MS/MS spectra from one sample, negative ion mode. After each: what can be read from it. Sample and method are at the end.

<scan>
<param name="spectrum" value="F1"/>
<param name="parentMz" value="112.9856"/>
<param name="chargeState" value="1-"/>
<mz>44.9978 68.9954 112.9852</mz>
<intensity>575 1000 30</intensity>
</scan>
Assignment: Composition C2F3O2-; not identified further. Class: Carboxylic acids and derivatives. Possibly formed in the source. Retention 12.7 min. Collision energy 20.
Peak assignments: m/z 68.9954 CF3- | m/z 112.9852 precursor

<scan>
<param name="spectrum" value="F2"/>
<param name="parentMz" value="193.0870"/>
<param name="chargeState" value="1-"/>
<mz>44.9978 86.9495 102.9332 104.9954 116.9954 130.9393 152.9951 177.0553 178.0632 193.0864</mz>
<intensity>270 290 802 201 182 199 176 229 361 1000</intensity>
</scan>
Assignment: Ion C11H13O3-, likely [M-H]- of C11H14O3; structure open. Much of the strong signal is not assigned to this ion. Retention 12.8 min. Collision energy 45.

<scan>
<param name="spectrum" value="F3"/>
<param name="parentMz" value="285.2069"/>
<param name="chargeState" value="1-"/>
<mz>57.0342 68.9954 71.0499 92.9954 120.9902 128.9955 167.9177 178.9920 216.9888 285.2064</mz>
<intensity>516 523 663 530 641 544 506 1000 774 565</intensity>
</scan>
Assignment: Composition C16H29O4-; not identified further. Much of the strong signal is not assigned to this ion. Retention 12.8 min. Collision energy 45.

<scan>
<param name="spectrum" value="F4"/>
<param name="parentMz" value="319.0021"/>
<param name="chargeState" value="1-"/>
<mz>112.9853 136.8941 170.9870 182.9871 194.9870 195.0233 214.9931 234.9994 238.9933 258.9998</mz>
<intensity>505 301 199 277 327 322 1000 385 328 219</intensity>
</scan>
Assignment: Likely metal adduct ion. The spectrum may be mixed. Retention 12.8 min. Collision energy 20.

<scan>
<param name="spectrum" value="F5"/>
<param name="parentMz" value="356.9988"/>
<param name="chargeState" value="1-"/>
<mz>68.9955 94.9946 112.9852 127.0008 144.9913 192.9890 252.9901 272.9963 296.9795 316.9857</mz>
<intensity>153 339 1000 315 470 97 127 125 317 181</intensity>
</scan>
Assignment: No confident formula. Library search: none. Retention 12.9 min. Collision energy 20.

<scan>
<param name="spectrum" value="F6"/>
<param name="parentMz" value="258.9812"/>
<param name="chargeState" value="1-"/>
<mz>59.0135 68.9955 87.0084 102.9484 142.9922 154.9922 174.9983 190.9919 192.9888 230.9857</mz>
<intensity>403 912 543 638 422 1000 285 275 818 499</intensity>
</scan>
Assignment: Precursor loses CO to 230.9857. No confident formula. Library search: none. The spectrum may be mixed. Retention 12.9 min. Collision energy 35.

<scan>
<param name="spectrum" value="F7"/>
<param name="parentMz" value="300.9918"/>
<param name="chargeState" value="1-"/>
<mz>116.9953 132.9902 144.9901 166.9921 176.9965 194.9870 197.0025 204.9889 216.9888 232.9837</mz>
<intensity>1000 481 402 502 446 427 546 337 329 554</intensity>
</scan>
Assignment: No confident formula. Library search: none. Retention 12.9 min. Collision energy 35.

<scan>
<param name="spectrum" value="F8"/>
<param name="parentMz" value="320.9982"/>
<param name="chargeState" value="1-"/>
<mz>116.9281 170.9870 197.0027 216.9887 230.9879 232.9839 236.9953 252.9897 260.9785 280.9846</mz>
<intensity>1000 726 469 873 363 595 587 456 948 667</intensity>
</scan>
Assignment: No confident formula. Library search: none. Retention 12.9 min. Collision energy 20.

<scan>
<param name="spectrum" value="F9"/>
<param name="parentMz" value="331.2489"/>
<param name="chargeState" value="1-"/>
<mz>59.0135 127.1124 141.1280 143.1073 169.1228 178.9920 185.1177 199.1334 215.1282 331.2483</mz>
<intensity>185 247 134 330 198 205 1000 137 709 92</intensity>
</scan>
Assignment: Tentatively 10,11,12-trihydroxyoctadecanoic acid, CCCCCCC(O)C(O)C(O)CCCCCCCCC(=O)O or a related isomer (C18H36O5, [M-H]-). Class: Fatty Acyls. Retention 13.0 min. Collision energy 45.
Candidates for C18H36O5 [M-H]-, with the chance of each: 10,11,12-trihydroxyoctadecanoic acid, CCCCCCC(O)C(O)C(O)CCCCCCCCC(=O)O, p=41% | 9,11,12-trihydroxyoctadecanoic acid, CCCCCCC(O)C(O)CC(O)CCCCCCCC(=O)O, p=4% | not listed, p=55%
Peak assignments: m/z 59.0135 C2H3O2- | m/z 127.1124 C8H15O- | m/z 141.1280 C9H17O- | m/z 143.1073 C8H15O2- | m/z 169.1228 C10H17O2- | m/z 185.1177 C10H17O3- | m/z 199.1334 C11H19O3- | m/z 215.1282 C11H19O4- | m/z 331.2483 precursor

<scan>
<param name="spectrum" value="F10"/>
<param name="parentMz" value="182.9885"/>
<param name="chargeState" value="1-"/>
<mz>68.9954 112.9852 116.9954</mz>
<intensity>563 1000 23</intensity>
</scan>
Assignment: Composition C3HF6O2-; not identified further. Retention 13.0 min. Collision energy 20.
Peak assignments: m/z 68.9954 CF3- | m/z 112.9852 C2F3O2-

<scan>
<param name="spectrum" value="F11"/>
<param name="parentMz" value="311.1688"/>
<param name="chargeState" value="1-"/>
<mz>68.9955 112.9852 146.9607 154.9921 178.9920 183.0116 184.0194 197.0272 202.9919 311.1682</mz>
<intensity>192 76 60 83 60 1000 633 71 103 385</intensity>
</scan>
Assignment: Ion C17H27O3S-, likely [M-H]- of C17H28O3S; structure open. Class: Benzene and substituted derivatives. This scan alone may not settle the call. Retention 13.0 min. Collision energy 45.
Candidates for C17H28O3S [M-H]-, with the chance of each: 4-undecylbenzenesulfonic acid, CCCCCCCCCCCc1ccc(S(=O)(=O)O)cc1, p=31% | 4-undecan-3-ylbenzenesulfonic acid, CCCCCCCCC(CC)c1ccc(S(=O)(=O)O)cc1, p=3% | not listed, p=66%
Peak assignments: m/z 183.0116 C8H7O3S- | m/z 184.0194 C8H8O3S-• | m/z 197.0272 C9H9O3S- | m/z 311.1682 precursor

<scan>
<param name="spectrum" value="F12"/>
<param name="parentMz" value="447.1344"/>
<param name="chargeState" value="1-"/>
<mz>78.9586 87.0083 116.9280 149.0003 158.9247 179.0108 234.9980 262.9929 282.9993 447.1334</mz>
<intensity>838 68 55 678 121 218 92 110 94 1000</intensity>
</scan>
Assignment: No confident formula. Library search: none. Retention 13.0 min. Collision energy 45.

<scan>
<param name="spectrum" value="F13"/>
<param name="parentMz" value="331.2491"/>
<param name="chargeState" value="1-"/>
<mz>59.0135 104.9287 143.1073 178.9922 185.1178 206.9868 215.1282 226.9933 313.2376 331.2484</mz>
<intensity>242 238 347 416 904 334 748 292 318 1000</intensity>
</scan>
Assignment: Tentatively 10,11,12-trihydroxyoctadecanoic acid, CCCCCCC(O)C(O)C(O)CCCCCCCCC(=O)O or a related isomer (C18H36O5, [M-H]-). Class: Fatty Acyls. Retention 13.0 min. Collision energy 35.
Candidates for C18H36O5 [M-H]-, with the chance of each: 10,11,12-trihydroxyoctadecanoic acid, CCCCCCC(O)C(O)C(O)CCCCCCCCC(=O)O, p=28% | 9,10,11-trihydroxyoctadecanoic acid, CCCCCCCC(O)C(O)C(O)CCCCCCCC(=O)O, p=5% | not listed, p=67%
Peak assignments: m/z 59.0135 C2H3O2- | m/z 143.1073 C8H15O2- | m/z 185.1178 C10H17O3- | m/z 215.1282 C11H19O4- | m/z 313.2376 C18H33O4- | m/z 331.2484 precursor

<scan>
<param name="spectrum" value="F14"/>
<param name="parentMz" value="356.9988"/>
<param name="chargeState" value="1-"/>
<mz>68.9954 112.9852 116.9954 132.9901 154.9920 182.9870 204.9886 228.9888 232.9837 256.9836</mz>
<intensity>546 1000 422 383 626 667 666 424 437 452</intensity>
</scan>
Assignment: No confident formula. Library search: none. Retention 13.1 min. Collision energy 35.

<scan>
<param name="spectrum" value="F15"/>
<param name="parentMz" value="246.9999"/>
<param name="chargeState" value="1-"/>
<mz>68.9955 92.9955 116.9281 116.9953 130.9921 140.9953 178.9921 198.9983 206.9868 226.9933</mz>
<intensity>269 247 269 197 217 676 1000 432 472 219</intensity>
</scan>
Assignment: Ion C8H2F7O-, likely [M-H]- of C8H3F7O; structure open. Retention 13.1 min. Collision energy 35.
Candidates for C8H3F7O [M-H]-, with the chance of each: 4-fluoro-3,5-bis(trifluoromethyl)phenol, Oc1cc(C(F)(F)F)c(F)c(C(F)(F)F)c1, p=10% | 2-fluoro-3,5-bis(trifluoromethyl)phenol, Oc1cc(C(F)(F)F)cc(C(F)(F)F)c1F, p=8% | 3-fluoro-4,5-bis(trifluoromethyl)phenol, Oc1cc(F)c(C(F)(F)F)c(C(F)(F)F)c1, p=7% | 2-fluoro-3,4-bis(trifluoromethyl)phenol, Oc1ccc(C(F)(F)F)c(C(F)(F)F)c1F, p=4% | 3-fluoro-2,5-bis(trifluoromethyl)phenol, Oc1cc(C(F)(F)F)cc(F)c1C(F)(F)F, p=4% | not listed, p=67%
Peak assignments: m/z 68.9955 CF3- | m/z 92.9955 C3F3- | m/z 116.9953 C5F3- | m/z 226.9933 C8HF6O-

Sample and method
Species: Homo sapiens
Acquired on: Thermo Orbitrap Fusion Lumos Tribrid
Preparation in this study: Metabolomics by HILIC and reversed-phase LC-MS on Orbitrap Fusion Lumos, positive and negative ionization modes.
Material: CAR-T cells
Method: reversed-phase negative mode
Treatment: rapamycin (mTOR inhibitor)
Health: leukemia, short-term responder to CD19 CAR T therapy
Sample metadata: outcome: Short term responders
Dataset: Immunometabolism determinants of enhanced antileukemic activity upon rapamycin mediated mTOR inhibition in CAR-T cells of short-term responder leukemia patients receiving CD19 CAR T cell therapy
